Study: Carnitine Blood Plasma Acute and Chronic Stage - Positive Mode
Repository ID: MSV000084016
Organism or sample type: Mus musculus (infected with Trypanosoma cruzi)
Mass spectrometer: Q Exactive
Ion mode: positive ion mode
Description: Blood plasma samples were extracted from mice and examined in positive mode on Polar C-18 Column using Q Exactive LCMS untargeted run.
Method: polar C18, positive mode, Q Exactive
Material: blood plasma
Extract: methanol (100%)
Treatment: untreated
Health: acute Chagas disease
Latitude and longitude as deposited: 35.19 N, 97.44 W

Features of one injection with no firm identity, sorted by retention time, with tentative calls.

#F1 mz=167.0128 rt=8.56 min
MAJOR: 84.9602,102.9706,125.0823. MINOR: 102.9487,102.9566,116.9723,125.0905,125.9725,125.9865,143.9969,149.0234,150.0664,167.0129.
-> Likely inorganic or metal-containing ion.

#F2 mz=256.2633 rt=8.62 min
MAJOR: 256.2630 [C16H34NO+ (precursor)]. MINOR: 55.0549 [C4H7+],57.0706 [C4H9+],60.0449 [C2H6NO+],67.0550 [C5H7+],69.0704 [C5H9+],71.0860 [C5H11+],74.0606 [C3H8NO+],81.0704 [C6H9+],83.0858 [C6H11+],88.0762 [C4H10NO+],89.0602,95.0859 [C7H11+],97.1019 [C7H13+],102.0914 [C5H12NO+],109.1012 [C8H13+],116.1075 [C6H14NO+],122.9989,214.2159,216.0345,220.2167,233.1980,239.1479.
-> [M+H]+ of C16H33NO; a weak lead is Palmitamide, CCCCCCCCCCCCCCCC(N)=O or something close to it. Likely class: Fatty Acyls.
Possible structures for C16H33NO [M+H]+ (probability): Palmitamide, CCCCCCCCCCCCCCCC(N)=O, p=0.58; something else, p=0.42

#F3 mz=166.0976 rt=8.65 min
MAJOR: 124.0870 [C6H10N3+ (C2H2O lost)],125.0823,142.9668,166.0974 [C8H12N3O+ (precursor)]. MINOR: 83.0609 [C4H7N2+ (C4H5NO lost)],84.0449 [C4H6NO+ (C4H6N2 lost)],115.9644,116.9720,120.0809,125.0710 [C6H9N2O+ (C2H3N lost)],148.0869 [C8H10N3+ (H2O lost)].
-> Ion C8H12N3O+, likely [M+H]+ of C8H11N3O; structure open.
Possible structures for C8H11N3O [M+H]+ (probability): N-(2,5-dimethylpyrimidin-4-yl)acetamide, CC(=O)Nc1nc(C)ncc1C (in silico), p=0.08; N-(4,6-dimethylpyrimidin-2-yl)acetamide, CC(=O)Nc1nc(C)cc(C)n1, p=0.04; something else, p=0.88

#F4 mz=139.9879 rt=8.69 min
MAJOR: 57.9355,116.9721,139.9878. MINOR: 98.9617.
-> Likely inorganic or metal-containing ion.

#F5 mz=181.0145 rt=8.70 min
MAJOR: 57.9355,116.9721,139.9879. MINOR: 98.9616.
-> Likely inorganic or metal-containing ion.

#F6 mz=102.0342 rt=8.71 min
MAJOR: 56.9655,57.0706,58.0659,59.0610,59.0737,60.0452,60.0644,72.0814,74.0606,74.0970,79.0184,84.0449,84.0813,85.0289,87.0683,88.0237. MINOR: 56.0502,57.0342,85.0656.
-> Unassigned.

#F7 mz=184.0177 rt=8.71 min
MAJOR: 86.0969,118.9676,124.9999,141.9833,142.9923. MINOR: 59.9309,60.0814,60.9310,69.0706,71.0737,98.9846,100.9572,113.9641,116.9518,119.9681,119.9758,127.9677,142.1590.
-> Likely inorganic or metal-containing ion.

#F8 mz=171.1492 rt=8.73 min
MAJOR: 72.0450 [C3H6NO+ (C6H13N lost)],83.0861 [C6H11+ (C3H8N2O lost)],89.0714 [C3H9N2O+ (C6H10 lost)],171.1492 [C9H19N2O+ (precursor)]. MINOR: 55.0550 [C4H7+],93.0579.
-> Ion C9H19N2O+, likely [M+H]+ of C9H18N2O; structure open.
Possible structures for C9H18N2O [M+H]+ (probability): 3-Cyclohexyl-1,1-dimethylurea, CN(C)C(=O)NC1CCCCC1, p=0.28; something else, p=0.72

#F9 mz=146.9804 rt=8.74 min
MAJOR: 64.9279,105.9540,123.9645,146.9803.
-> Likely inorganic or metal-containing ion.

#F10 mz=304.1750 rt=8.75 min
MAJOR: 91.0546 [C7H7+],113.0599 [C6H9O2+ (piece *CCOC(=O)C(=C)C)]. MINOR: 69.0341 [C4H5O+ (piece *C(=O)C(=C)C)].
-> [M+NH4]+ of C14H22O6, probably C=C(C)C(=O)OCCOCCOCCOC(=O)C(=C)C. Likely class: Carboxylic acids and derivatives.
Possible structures for C14H22O6 [M+NH4]+ (probability): C=C(C)C(=O)OCCOCCOCCOC(=O)C(=C)C, p=0.75; something else, p=0.25

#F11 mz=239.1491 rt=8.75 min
MAJOR: 89.0602 [C4H9O2+ (piece *CCOCCO)],133.0859 [C6H13O3+ (piece *CCOCCOCCO)]. MINOR: 57.0706 [C4H9+],109.1015 [C8H13+],130.0869,239.1486 [C10H23O6+ (precursor)].
-> [M+H]+ of C10H22O6, probably pentaethylene glycol, OCCOCCOCCOCCOCCO. Likely class: Organooxygen compounds.
Possible structures for C10H22O6 [M+H]+ (probability): pentaethylene glycol, OCCOCCOCCOCCOCCO, p=0.89; something else, p=0.11

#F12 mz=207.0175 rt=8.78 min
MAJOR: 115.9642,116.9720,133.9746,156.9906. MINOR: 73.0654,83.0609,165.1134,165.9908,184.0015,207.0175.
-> Likely inorganic or metal-containing ion.

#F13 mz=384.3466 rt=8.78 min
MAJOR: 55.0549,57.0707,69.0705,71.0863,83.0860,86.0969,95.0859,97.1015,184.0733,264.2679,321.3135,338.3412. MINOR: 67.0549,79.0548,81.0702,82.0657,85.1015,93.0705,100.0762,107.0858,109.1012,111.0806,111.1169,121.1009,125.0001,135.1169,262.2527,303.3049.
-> Losses from the precursor: CH2O2 to 338.3412. Small ions: 135.1169 C10H15+, 121.1009 C9H13+, 111.1169 C8H15+, 109.1012 C8H13+, 107.0858 C8H11+, 97.1015 C7H13+, 95.0859 C7H11+, 93.0705 C7H9+, 86.0969 C5H12N+, 85.1015 C6H13+, 83.0860 C6H11+, 82.0657 C5H8N+, 81.0702 C6H9+, 79.0548 C6H7+, 71.0863 C5H11+, 69.0705 C5H9+, 67.0549 C5H7+, 57.0707 C4H9+, 55.0549 C4H7+.

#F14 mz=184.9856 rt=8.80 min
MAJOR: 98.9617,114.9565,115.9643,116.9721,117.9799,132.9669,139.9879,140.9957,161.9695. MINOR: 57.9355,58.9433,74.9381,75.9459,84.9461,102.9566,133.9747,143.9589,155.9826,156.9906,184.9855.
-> Likely inorganic or metal-containing ion.

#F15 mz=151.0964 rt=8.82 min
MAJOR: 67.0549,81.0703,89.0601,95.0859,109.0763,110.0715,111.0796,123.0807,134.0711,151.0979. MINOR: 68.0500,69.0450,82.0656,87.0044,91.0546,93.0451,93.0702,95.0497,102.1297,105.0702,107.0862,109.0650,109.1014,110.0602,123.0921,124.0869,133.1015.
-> Losses from the precursor: NH3 to 134.0711. Small ions: 134.0711 C7H8N3+, 123.0921 C7H11N2+, 110.0715 C5H8N3+, 109.0763 C6H9N2+, 93.0451 C5H5N2+, 89.0601 C4H9O2+, 82.0656 C5H8N+, 69.0450 C3H5N2+, 68.0500 C4H6N+.

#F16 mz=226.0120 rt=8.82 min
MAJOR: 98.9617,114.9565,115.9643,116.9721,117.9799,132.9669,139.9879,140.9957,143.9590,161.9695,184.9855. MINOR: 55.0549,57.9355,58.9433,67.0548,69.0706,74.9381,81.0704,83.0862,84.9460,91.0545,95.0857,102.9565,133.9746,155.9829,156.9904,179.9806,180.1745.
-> Likely inorganic or metal-containing ion.

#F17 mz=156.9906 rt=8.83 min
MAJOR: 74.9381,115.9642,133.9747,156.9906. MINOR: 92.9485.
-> Likely inorganic or metal-containing ion.

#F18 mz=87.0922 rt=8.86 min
MAJOR: 70.0658 [C4H8N+ (NH3 lost)],87.0922 [C4H11N2+ (precursor)]. MINOR: 52.9105,59.0610 [C2H7N2+ (C2H4 lost)],82.9359.
-> Ion C4H11N2+, likely [M+H]+ of C4H10N2; structure open.

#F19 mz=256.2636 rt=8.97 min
MAJOR: 256.2632 [C16H34NO+ (precursor)]. MINOR: 55.0549 [C4H7+],57.0706 [C4H9+],60.0450 [C2H6NO+],62.0762,67.0551 [C5H7+],69.0704 [C5H9+],74.0605 [C3H8NO+],81.0701 [C6H9+],88.0761 [C4H10NO+],89.0600,97.1019 [C7H13+],102.0916 [C5H12NO+],112.0786,157.0349,196.1404,199.1316,239.1478,244.1670.
-> [M+H]+ of C16H33NO; a weak lead is Palmitamide, CCCCCCCCCCCCCCCC(N)=O or something close to it. Likely class: Fatty Acyls.
Possible structures for C16H33NO [M+H]+ (probability): Palmitamide, CCCCCCCCCCCCCCCC(N)=O, p=0.56; something else, p=0.44
